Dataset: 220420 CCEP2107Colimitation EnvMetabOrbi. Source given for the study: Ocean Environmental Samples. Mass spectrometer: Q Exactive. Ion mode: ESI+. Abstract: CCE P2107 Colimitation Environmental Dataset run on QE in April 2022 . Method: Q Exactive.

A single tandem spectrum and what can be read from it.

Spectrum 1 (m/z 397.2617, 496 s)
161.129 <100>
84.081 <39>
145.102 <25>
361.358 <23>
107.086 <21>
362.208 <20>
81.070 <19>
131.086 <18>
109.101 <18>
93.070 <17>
By mass alone: 161.129 C7H17N2O2+, 131.086 C10H11+, 109.101 C8H13+, 107.086 C8H11+, 93.070 C7H9+, 84.081 C5H10N+, 81.070 C6H9+. Often a marker: 84.081 (lysine or pipecolate immonium); isomers are possible.
